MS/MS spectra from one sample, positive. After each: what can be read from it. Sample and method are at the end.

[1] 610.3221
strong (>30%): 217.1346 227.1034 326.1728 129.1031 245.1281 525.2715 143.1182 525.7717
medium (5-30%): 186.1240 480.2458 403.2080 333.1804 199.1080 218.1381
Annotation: Fragments with one fitting formula: 129.1031 C6H13N2O+. No confident formula. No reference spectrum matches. Retention time: 253 s.

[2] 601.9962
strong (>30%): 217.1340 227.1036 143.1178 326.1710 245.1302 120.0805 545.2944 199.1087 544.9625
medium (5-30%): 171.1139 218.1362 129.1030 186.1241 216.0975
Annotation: Fragments with one fitting formula: 129.1030 C6H13N2O+, 120.0805 C8H10N+. Often a marker: 120.0805 (phenylalanine immonium); isomers are possible. No confident formula. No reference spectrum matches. Retention time: 255 s.

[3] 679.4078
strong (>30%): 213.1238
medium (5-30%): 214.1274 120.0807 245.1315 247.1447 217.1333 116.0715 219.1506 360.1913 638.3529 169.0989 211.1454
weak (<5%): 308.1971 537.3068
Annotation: Fragments with one fitting formula: 120.0807 C8H10N+, 116.0715 C5H10NO2+. No confident formula. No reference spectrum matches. Retention time: 264 s.

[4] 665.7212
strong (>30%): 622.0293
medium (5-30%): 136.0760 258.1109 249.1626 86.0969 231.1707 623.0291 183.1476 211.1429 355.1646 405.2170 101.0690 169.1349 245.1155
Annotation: Fragments with one fitting formula: 169.1349 C9H17N2O+, 86.0969 C5H12N+. Often a marker: 86.0969 (leucine or isoleucine immonium); isomers are possible. No confident formula. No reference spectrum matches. Retention time: 298 s.

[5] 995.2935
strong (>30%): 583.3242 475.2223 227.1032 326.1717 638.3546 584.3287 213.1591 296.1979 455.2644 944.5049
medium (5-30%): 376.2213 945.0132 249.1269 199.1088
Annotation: No confident formula. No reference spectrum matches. Retention time: 316 s.

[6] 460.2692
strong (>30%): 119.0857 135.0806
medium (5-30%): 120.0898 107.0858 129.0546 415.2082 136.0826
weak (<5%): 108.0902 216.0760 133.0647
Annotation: Fragments with one fitting formula: 119.0857 C9H11+, 107.0858 C8H11+. No confident formula. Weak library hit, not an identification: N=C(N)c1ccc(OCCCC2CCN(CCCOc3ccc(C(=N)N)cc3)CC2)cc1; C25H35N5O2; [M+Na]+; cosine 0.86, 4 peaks. Retention time: 380 s.

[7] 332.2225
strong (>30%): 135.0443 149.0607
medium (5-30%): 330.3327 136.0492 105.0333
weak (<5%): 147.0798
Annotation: Tentative composition C20H30NO3+. Retention time: 425 s.
Peaks:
  149.0607 C9H9O2+
  135.0443 C8H7O2+
  105.0333 C7H5O+

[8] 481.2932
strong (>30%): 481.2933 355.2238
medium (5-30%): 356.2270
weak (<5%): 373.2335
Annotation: Likely formula C28H42O5 ([M+Na]+, ion C28H42NaO5+). Retention time: 509 s.
Peaks:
  481.2933 C28H42NaO5+ (precursor)
  355.2238 C21H32NaO3+
Ranked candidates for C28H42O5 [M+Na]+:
  Chaxine B, CC(C)C(C)C=CC(C)C1CCC2C(=CC(=O)OC3(C)CCC(O)CC3=O)C(=O)CCC21C, p=30%
  CC(C)C(C)C=CC(C)C1CCC2C(=CC(=O)OC3CCC(C)(O)C(=O)C3)C(=O)CCC21C, p=3%
  not listed, p=67%

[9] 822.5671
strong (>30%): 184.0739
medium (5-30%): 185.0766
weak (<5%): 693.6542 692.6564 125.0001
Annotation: Probably PC 38:6;O, C46H80NO9P, as [M+H]+. Retention time: 559 s.
Peaks:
  184.0739 C5H15NO4P+

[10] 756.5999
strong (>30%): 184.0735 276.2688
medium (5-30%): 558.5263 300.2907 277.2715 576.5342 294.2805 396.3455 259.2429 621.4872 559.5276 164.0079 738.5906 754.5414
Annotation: Precursor loses H2O to 738.5906, C6H12O6 to 576.5342. No confident formula. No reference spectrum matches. Retention time: 645 s.

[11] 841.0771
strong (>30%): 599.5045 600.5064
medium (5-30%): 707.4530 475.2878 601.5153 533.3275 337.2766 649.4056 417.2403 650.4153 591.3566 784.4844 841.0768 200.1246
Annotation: No confident formula. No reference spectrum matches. Retention time: 649 s.

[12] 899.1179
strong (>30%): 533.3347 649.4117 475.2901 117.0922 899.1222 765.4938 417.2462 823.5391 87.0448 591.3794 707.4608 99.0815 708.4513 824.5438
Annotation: Fragments with one fitting formula: 117.0922 C6H13O2+, 99.0815 C6H11O+, 87.0448 C4H7O2+. No confident formula. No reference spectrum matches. Retention time: 669 s.

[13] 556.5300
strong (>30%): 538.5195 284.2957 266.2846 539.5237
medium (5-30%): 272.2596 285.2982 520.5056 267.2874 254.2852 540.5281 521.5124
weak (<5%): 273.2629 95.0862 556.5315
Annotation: Probably Cer 34:0;O3, C34H69NO4, as [M+H]+. Retention time: 678 s.
Peaks:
  556.5315 C34H70NO4+ (precursor)
  538.5195 C34H68NO3+
  284.2957 C18H38NO+
  272.2596 C16H34NO2+
  266.2846 C18H36N+
  254.2852 C17H36N+

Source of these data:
Source given for the study: food metagenome
MS platform: maXis
Study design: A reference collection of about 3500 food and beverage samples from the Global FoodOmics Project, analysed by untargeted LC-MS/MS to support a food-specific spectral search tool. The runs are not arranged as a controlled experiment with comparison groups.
Extract: ethanol
Method: C18 RP-UHPLC, Bruker maXis Impact Q-TOF, positive mode LC-MS/MS
Material: food and beverage
Project: Global Foodomics dataset 3500
